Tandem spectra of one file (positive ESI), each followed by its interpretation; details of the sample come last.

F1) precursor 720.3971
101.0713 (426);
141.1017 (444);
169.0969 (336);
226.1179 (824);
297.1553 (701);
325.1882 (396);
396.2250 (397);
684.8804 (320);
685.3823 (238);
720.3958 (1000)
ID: By mass alone: 141.1017 C7H13N2O+, 101.0713 C4H9N2O+. No confident formula. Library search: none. tR 3.2 min.

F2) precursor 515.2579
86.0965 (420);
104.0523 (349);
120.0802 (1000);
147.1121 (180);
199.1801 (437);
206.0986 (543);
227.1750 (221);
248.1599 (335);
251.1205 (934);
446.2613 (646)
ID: By mass alone: 86.0965 C5H12N+. Commonly read as 86.0965 (leucine or isoleucine immonium), though other structures fit. No confident formula. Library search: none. tR 3.3 min.

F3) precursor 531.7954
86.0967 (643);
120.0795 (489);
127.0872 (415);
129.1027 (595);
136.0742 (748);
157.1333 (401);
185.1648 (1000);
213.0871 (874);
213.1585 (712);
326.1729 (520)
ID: By mass alone: 157.1333 C8H17N2O+, 86.0967 C5H12N+. Commonly read as 86.0967 (leucine or isoleucine immonium), though other structures fit. No confident formula. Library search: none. tR 3.1 min.

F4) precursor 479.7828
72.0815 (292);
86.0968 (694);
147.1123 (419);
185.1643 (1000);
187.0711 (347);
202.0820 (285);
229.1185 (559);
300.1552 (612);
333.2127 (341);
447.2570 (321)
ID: By mass alone: 86.0968 C5H12N+. No confident formula. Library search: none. tR 3.1 min.

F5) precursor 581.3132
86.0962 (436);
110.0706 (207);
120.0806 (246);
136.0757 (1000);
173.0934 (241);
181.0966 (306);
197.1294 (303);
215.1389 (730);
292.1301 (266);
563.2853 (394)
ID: By mass alone: 136.0757 C8H10NO+, 110.0706 C5H8N3+, 86.0962 C5H12N+. Commonly read as 136.0757 (tyrosine immonium), 110.0706 (histidine immonium), 86.0962 (leucine or isoleucine immonium), though other structures fit. No confident formula. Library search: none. tR 3.2 min.

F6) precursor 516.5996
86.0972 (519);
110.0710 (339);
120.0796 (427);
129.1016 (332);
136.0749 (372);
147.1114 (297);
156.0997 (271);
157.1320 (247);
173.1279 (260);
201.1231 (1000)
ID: No confident formula. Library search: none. tR 3.1 min.

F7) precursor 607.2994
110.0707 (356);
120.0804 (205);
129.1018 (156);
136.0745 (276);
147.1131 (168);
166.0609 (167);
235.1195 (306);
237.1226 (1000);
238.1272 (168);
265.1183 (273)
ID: By mass alone: 110.0707 C5H8N3+. Commonly read as 110.0707 (histidine immonium), though other structures fit. No confident formula. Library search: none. tR 3.3 min.

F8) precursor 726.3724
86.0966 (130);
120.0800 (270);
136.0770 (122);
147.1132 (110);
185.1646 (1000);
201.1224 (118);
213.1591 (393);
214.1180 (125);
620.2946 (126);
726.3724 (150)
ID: By mass alone: 86.0966 C5H12N+. No confident formula. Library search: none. tR 3.3 min.

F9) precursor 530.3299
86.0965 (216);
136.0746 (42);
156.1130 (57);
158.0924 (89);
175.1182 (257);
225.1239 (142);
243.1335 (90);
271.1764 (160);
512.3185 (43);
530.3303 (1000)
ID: C23H44N7O7+; most likely C23H43N7O7 as [M+H]+. No structure assigned. tR 3.1 min.
Fragment ions: m/z 86.0965 C5H12N+; m/z 136.0746 C8H10NO+; m/z 156.1130 C7H14N3O+; m/z 158.0924 C6H12N3O2+; m/z 175.1182 C6H15N4O2+; m/z 271.1764 C12H23N4O3+; m/z 512.3185 C23H42N7O6+ (loss of H2O); m/z 530.3303 C23H44N7O7+ (precursor)

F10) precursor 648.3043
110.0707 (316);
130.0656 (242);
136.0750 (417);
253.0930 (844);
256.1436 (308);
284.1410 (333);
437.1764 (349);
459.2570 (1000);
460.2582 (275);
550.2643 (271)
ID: By mass alone: 110.0707 C5H8N3+. Commonly read as 110.0707 (histidine immonium), though other structures fit. No confident formula. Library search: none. tR 3.3 min.

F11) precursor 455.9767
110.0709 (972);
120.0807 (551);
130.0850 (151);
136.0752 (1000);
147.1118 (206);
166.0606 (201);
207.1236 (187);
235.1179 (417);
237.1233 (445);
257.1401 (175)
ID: No confident formula. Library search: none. tR 3.3 min.

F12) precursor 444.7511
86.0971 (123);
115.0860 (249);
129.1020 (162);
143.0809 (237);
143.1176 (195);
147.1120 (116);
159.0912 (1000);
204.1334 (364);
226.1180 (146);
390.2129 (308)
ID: By mass alone: 159.0912 C10H11N2+, 143.1176 C7H15N2O+, 143.0809 C6H11N2O2+, 115.0860 C5H11N2O+. Commonly read as 159.0912 (tryptophan immonium), though other structures fit. No confident formula. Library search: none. tR 3.2 min.

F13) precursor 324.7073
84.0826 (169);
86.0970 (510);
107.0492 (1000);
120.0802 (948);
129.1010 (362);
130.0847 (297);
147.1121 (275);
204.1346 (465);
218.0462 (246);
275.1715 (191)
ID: By mass alone: 107.0492 C7H7O+, 86.0970 C5H12N+. Commonly read as 86.0970 (leucine or isoleucine immonium), though other structures fit. No confident formula. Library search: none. tR 3.0 min.

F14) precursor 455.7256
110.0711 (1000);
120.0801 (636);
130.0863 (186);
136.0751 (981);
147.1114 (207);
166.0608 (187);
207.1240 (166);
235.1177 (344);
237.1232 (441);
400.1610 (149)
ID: By mass alone: 130.0863 C6H12NO2+. No confident formula. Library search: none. tR 3.3 min.

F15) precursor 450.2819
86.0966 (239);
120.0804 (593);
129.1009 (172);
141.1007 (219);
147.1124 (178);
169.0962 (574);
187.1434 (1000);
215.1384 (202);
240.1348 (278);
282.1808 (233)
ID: By mass alone: 86.0966 C5H12N+. Commonly read as 86.0966 (leucine or isoleucine immonium), though other structures fit. No confident formula. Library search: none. tR 3.0 min.

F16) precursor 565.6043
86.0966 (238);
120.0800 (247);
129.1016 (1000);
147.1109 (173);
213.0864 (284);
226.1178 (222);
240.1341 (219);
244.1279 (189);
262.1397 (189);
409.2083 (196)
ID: By mass alone: 86.0966 C5H12N+. Commonly read as 86.0966 (leucine or isoleucine immonium), though other structures fit. No confident formula. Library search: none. tR 3.3 min.

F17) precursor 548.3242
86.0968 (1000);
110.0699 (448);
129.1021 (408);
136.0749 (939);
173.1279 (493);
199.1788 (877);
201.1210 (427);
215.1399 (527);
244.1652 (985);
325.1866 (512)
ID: By mass alone: 86.0968 C5H12N+. Commonly read as 86.0968 (leucine or isoleucine immonium), though other structures fit. No confident formula. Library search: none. tR 3.2 min.

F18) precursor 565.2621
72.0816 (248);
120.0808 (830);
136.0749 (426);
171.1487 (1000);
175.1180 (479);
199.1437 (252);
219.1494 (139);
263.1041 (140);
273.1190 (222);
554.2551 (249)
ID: By mass alone: 171.1487 C9H19N2O+. No confident formula. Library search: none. tR 3.0 min.

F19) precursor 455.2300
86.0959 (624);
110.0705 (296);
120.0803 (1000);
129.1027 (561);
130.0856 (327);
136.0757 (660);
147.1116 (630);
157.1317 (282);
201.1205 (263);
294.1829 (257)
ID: By mass alone: 136.0757 C8H10NO+, 110.0705 C5H8N3+, 86.0959 C5H12N+. Commonly read as 136.0757 (tyrosine immonium), 110.0705 (histidine immonium), 86.0959 (leucine or isoleucine immonium), though other structures fit. No confident formula. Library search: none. tR 3.2 min.

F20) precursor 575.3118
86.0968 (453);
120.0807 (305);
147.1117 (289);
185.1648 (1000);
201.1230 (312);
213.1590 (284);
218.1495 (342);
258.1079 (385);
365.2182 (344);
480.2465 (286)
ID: By mass alone: 86.0968 C5H12N+. Commonly read as 86.0968 (leucine or isoleucine immonium), though other structures fit. No confident formula. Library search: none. tR 3.2 min.

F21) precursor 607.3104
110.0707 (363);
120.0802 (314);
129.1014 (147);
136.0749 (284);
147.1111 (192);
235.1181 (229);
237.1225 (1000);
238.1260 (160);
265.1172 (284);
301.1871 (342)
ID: Ion formula probably C28H43N6O9+. The call may need more than this one scan. tR 3.3 min.
Fragment ions: m/z 110.0707 C5H8N3+; m/z 136.0749 C8H10NO+; m/z 235.1181 C11H15N4O2+; m/z 237.1225 C12H17N2O3+

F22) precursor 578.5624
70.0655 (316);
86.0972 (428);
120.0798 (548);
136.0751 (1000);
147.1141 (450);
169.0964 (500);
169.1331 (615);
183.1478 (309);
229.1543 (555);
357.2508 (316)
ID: By mass alone: 169.1331 C9H17N2O+, 70.0655 C4H8N+. Commonly read as 70.0655 (proline immonium), though other structures fit. No confident formula. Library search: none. tR 3.2 min.

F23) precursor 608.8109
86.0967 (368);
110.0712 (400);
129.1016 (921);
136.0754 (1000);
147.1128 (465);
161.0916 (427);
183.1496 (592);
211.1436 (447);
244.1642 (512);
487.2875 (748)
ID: By mass alone: 161.0916 C6H13N2O3+, 136.0754 C8H10NO+, 86.0967 C5H12N+. Commonly read as 136.0754 (tyrosine immonium), 86.0967 (leucine or isoleucine immonium), though other structures fit. No confident formula. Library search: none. tR 3.2 min.

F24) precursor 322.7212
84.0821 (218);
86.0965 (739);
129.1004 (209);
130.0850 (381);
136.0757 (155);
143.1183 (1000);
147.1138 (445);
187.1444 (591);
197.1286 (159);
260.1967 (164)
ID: By mass alone: 86.0965 C5H12N+. Commonly read as 86.0965 (leucine or isoleucine immonium), though other structures fit. No confident formula. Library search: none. tR 3.2 min.

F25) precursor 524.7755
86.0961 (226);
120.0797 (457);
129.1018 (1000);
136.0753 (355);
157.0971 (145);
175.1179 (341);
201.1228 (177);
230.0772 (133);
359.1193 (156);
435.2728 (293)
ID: By mass alone: 136.0753 C8H10NO+, 86.0961 C5H12N+. Commonly read as 136.0753 (tyrosine immonium), 86.0961 (leucine or isoleucine immonium), though other structures fit. No confident formula. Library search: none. tR 3.3 min.

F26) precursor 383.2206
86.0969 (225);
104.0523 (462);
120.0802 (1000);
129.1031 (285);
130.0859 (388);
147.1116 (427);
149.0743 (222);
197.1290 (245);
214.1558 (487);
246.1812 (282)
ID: By mass alone: 130.0859 C6H12NO2+, 86.0969 C5H12N+. Commonly read as 86.0969 (leucine or isoleucine immonium), though other structures fit. No confident formula. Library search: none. tR 3.2 min.

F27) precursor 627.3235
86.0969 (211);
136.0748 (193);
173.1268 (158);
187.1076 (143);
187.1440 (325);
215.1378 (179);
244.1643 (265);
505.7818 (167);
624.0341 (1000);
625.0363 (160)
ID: By mass alone: 86.0969 C5H12N+. Commonly read as 86.0969 (leucine or isoleucine immonium), though other structures fit. No confident formula. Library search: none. tR 3.2 min.

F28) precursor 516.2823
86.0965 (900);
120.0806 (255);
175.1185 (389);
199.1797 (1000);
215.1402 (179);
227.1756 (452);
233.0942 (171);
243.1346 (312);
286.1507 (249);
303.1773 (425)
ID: By mass alone: 86.0965 C5H12N+. Commonly read as 86.0965 (leucine or isoleucine immonium), though other structures fit. No confident formula. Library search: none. tR 3.3 min.

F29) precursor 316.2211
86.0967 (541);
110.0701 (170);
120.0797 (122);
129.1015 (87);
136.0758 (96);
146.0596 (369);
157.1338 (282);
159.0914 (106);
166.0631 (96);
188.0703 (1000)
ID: C15H30N3O4+; most likely C15H29N3O4 as [M+H]+. No structure assigned. tR 3.0 min.
Fragment ions: m/z 86.0967 C5H12N+; m/z 110.0701 C5H8N3+; m/z 136.0758 C8H10NO+; m/z 146.0596 C9H8NO+; m/z 157.1338 C8H17N2O+; m/z 159.0914 C10H11N2+
Candidates for C15H29N3O4 [M+H]+, with the chance of each: Leu-Ala-Leu, CC(C)CC(N)C(=O)NC(C)C(=O)NC(CC(C)C)C(=O)O (13%); Leu-Ala-Ile, CCC(C)C(NC(=O)C(C)NC(=O)C(N)CC(C)C)C(=O)O (4%); Ile-Ala-Leu, CCC(C)C(N)C(=O)NC(C)C(=O)NC(CC(C)C)C(=O)O (4%); Ile-Ala-Ile, CCC(C)C(N)C(=O)NC(C)C(=O)NC(C(=O)O)C(C)CC (3%); other (76%)

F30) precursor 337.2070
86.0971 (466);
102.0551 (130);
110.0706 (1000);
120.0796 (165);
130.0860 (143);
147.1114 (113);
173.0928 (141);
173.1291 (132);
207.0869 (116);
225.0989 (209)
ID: By mass alone: 130.0860 C6H12NO2+, 110.0706 C5H8N3+, 102.0551 C4H8NO2+. Commonly read as 110.0706 (histidine immonium), though other structures fit. No confident formula. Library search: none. tR 3.1 min.

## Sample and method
Organism or sample type: Mus musculus
MS platform: impact
Preparation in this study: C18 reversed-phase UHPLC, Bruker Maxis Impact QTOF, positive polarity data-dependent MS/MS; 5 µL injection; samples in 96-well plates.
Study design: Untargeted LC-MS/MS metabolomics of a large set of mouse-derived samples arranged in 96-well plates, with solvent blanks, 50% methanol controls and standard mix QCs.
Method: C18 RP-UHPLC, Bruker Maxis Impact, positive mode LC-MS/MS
